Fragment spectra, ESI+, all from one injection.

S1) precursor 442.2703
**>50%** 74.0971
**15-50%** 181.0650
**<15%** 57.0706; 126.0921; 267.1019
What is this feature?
Tentative formulas, best first: C25H36N3O4+ 0.84. The first would be C25H35N3O4 as [M+H]+. If C25H36N3O4+: peaks explained: 267.1019 C17H15O3+, 181.0650 C13H9O+, 74.0971 C4H12N+, 57.0706 C4H9+. Retention 7.9 min.

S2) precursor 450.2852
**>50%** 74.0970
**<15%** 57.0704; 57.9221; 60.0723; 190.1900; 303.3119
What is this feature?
Tentative formulas, best first: C25H40NO6+ 0.60. If C25H40NO6+: assigned ions: 74.0970 C4H12N+, 57.0704 C4H9+. Retention 7.9 min.

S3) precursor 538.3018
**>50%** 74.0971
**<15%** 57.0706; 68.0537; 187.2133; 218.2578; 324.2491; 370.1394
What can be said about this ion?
By mass alone: 74.0971 C4H12N+. Tentative formulas, best first: C28H44NO9+ 0.24. Retention 7.9 min.

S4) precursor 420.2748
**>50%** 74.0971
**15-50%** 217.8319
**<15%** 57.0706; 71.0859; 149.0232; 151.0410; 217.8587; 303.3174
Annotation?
Tentative composition C24H38NO5+. Another ion of the same compound would help confirm this. Retention 7.9 min.
Assigned peaks: 74.0971 C4H12N+ | 57.0706 C4H9+

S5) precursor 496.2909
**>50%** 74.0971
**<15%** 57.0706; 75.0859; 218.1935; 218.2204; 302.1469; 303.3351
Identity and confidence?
By mass alone: 74.0971 C4H12N+. Tentative formulas, best first: C26H42NO8+ 0.17. Retention 8.0 min.

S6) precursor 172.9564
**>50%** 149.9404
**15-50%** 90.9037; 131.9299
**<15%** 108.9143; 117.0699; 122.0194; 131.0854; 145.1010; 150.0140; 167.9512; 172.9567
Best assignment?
Reads as inorganic or metal-containing ion. Retention 8.0 min.

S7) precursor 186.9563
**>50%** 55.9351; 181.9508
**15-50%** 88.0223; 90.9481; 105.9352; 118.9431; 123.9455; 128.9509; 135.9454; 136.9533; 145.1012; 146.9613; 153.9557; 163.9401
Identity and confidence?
Reads as inorganic or metal-containing ion. Retention 8.1 min.

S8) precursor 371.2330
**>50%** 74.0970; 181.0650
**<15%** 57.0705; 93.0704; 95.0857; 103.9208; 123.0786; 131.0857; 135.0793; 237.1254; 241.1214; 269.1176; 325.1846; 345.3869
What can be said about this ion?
Tentative composition C22H31N2O3+. Retention 8.1 min.
Assigned peaks: 269.1176 C17H17O3+ | 181.0650 C13H9O+ | 95.0857 C7H11+ | 93.0704 C7H9+ | 74.0970 C4H12N+ | 57.0705 C4H9+

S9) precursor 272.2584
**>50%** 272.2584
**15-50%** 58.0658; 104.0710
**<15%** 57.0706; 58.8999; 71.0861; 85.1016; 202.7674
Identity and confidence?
Likely 2-(Dodecyldimethylammonio)acetate, CCCCCCCCCCCC[N+](C)(C)CC(=O)[O-] or a close isomer (C16H33NO2, [M+H]+). Likely class: Carboxylic acids and derivatives. Retention 8.1 min.
Assigned peaks: 272.2584 C16H34NO2+ precursor | 104.0710 C4H10NO2+ | 85.1016 C6H13+ | 71.0861 C5H11+ | 58.0658 C3H8N+ | 57.0706 C4H9+
Structure candidates for C16H33NO2 [M+H]+, most likely first: 0.82 2-(Dodecyldimethylammonio)acetate, CCCCCCCCCCCC[N+](C)(C)CC(=O)[O-] | 0.18 not listed

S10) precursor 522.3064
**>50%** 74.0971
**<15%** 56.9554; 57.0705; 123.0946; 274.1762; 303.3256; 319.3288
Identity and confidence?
Composition C28H44NO8+; not identified further. A better scan would help confirm this. Retention 8.1 min.
Assigned peaks: 74.0971 C4H12N+ | 57.0705 C4H9+
Structure candidates for C28H43NO8 [M+H]+, most likely first: 0.15 CCC(C)NC(Cc1ccc(OC(=O)C(C)(C)C)c(OC(=O)C(C)(C)C)c1)(OC(=O)C(C)(C)C)C(=O)O | 0.04 CCC(C)NC(Cc1ccc(OC(=O)C(C)(C)C)c(OC(=O)C(C)(C)C)c1)(OC(=O)C(C)CC)C(=O)O | 0.03 CCC(C)NC(Cc1ccc(OC(=O)C(C)(C)C)c(OC(=O)C(C)(C)C)c1)(OC(=O)CC(C)C)C(=O)O | 0.78 not listed

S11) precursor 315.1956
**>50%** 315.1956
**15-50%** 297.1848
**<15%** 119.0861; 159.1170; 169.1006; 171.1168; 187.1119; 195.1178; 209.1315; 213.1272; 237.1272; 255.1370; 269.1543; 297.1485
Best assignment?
C20H27O3+; most likely C20H26O3 as [M+H]+. No structure assigned. Retention 8.1 min.
Assigned peaks: 315.1956 C20H27O3+ precursor | 297.1848 C20H25O2+ (loss of H2O) | 269.1543 C18H21O2+ (loss of C2H6O) | 237.1272 C17H17O+ (loss of C3H10O2) | 213.1272 C15H17O+ | 195.1178 C15H15+ | 187.1119 C13H15O+ | 171.1168 C13H15+ | 159.1170 C12H15+ | 119.0861 C9H11+

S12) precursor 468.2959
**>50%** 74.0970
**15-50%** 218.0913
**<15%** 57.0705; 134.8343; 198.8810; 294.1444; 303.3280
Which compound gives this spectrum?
By mass alone: 74.0970 C4H12N+, 57.0705 C4H9+. Retention 8.1 min.

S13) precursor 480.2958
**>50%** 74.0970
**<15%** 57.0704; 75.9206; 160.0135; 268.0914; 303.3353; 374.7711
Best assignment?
Tentative composition C26H42NO7+. Another ion of the same compound would help confirm this. Retention 8.2 min.
Assigned peaks: 74.0970 C4H12N+ | 57.0704 C4H9+

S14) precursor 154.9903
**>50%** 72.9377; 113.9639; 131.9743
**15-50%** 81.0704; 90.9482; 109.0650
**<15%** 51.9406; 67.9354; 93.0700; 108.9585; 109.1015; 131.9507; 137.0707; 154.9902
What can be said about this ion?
Reads as inorganic or metal-containing ion. Retention 8.2 min.

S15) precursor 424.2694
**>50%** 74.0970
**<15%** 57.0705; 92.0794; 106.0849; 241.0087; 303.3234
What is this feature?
Tentative composition C23H38NO6+. A better scan would help confirm this. Retention 8.2 min.
Assigned peaks: 74.0970 C4H12N+ | 57.0705 C4H9+

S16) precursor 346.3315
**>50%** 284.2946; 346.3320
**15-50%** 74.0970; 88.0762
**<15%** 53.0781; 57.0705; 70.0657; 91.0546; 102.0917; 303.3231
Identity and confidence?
[M+H]+ of C20H43NO3; a weak lead is 2-[2-(2-hydroxyethoxy)ethyl-tetradecylamino]ethanol, CCCCCCCCCCCCCCN(CCO)CCOCCO or something close to it. Retention 8.2 min.
Assigned peaks: 346.3320 C20H44NO3+ precursor | 284.2946 C18H38NO+ (loss of C2H6O2) | 102.0917 C5H12NO+ | 91.0546 C7H7+ | 88.0762 C4H10NO+ | 74.0970 C4H12N+ | 70.0657 C4H8N+ | 57.0705 C4H9+
Structure candidates for C20H43NO3 [M+H]+, most likely first: 0.51 2-[2-(2-hydroxyethoxy)ethyl-tetradecylamino]ethanol, CCCCCCCCCCCCCCN(CCO)CCOCCO | 0.49 not listed

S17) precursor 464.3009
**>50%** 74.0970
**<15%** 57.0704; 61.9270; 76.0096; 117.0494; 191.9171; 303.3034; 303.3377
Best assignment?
Tentative composition C26H42NO6+. A better scan would help confirm this. Retention 8.2 min.
Assigned peaks: 57.0704 C4H9+

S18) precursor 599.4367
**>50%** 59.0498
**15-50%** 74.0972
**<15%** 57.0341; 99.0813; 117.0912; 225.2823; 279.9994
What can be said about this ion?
Likely PPG (10), CC(O)COC(C)COC(C)COC(C)COC(C)COC(C)COC(C)COC(C)COC(C)COC(C)CO or a close isomer (C30H62O11, [M+H]+). Likely class: Organooxygen compounds. Retention 8.2 min.
Assigned peaks: 117.0912 C6H13O2+ | 59.0498 C3H7O+ | 57.0341 C3H5O+
Structure candidates for C30H62O11 [M+H]+, most likely first: 0.45 PPG (10), CC(O)COC(C)COC(C)COC(C)COC(C)COC(C)COC(C)COC(C)COC(C)COC(C)CO | 0.11 CC(O)COC(C)COC(C)COC(C)COC(C)COCC(C)OCC(C)OCC(C)OCC(C)OCC(C)O | 0.44 not listed

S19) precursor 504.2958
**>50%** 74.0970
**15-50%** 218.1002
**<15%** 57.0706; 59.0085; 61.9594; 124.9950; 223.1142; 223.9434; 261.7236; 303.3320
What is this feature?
Tentative composition C28H42NO7+. Another ion of the same compound would help confirm this. Retention 8.2 min.
Assigned peaks: 74.0970 C4H12N+ | 57.0706 C4H9+

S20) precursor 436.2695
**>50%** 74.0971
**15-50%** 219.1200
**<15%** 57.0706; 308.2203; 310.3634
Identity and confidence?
Tentative composition C24H38NO6+. Another ion of the same compound would help confirm this. Retention 8.2 min.
Assigned peaks: 74.0971 C4H12N+ | 57.0706 C4H9+

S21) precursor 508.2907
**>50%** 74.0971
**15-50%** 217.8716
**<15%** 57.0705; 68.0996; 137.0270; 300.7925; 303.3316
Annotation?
Tentative composition C27H42NO8+. A better scan would help confirm this. Retention 8.3 min.
Assigned peaks: 74.0971 C4H12N+ | 57.0705 C4H9+

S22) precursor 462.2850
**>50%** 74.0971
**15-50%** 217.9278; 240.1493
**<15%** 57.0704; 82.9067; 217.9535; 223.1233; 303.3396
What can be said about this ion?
Tentative composition C26H40NO6+. A better scan would help confirm this. Retention 8.3 min.
Assigned peaks: 57.0704 C4H9+

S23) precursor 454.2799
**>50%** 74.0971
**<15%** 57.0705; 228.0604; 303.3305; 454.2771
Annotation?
Tentative composition C24H40NO7+. A better scan would help confirm this. Retention 8.3 min.
Assigned peaks: 454.2771 C24H40NO7+ precursor | 74.0971 C4H12N+ | 57.0705 C4H9+

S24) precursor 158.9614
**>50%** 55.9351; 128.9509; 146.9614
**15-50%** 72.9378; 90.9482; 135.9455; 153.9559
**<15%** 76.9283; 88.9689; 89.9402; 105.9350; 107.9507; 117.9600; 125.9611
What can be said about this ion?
Reads as inorganic or metal-containing ion. Retention 8.3 min.

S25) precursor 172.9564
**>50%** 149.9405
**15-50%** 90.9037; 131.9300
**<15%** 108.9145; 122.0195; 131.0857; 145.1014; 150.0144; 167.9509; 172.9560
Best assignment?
Reads as inorganic or metal-containing ion. Retention 8.3 min.

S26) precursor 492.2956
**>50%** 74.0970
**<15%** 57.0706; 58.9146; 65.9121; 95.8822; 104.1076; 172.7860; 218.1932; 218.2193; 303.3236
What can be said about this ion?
By mass alone: 104.1076 C5H14NO+, 74.0970 C4H12N+. Tentative formulas, best first: C27H42NO7+ 0.27. Retention 8.3 min.

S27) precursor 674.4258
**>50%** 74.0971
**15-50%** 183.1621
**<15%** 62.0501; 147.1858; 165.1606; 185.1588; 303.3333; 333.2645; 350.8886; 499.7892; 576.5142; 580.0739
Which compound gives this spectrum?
By mass alone: 74.0971 C4H12N+. Tentative formulas, best first: C38H60NO9+ 0.35. Retention 8.4 min.

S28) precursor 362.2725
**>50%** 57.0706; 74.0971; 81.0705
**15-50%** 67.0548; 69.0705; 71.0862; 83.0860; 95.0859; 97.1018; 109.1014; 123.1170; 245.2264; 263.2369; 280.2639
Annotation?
By mass alone: 123.1170 C9H15+, 109.1014 C8H13+, 97.1018 C7H13+, 95.0859 C7H11+, 83.0860 C6H11+, 81.0705 C6H9+, 74.0971 C4H12N+, 69.0705 C5H9+, 67.0548 C5H7+. Retention 8.4 min.

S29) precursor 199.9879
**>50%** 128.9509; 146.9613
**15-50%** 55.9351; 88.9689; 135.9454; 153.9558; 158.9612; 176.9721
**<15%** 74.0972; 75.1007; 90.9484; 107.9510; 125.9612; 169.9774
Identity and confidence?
Reads as inorganic or metal-containing ion. Retention 8.4 min.

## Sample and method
Source given for the study: environmental samples
Acquired on: Q Exactive
Study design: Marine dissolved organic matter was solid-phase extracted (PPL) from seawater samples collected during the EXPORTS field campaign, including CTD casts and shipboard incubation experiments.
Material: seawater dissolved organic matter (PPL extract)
Setting: CTD cast seawater
Method: LC-MS/MS positive mode, Q Exactive
Dataset: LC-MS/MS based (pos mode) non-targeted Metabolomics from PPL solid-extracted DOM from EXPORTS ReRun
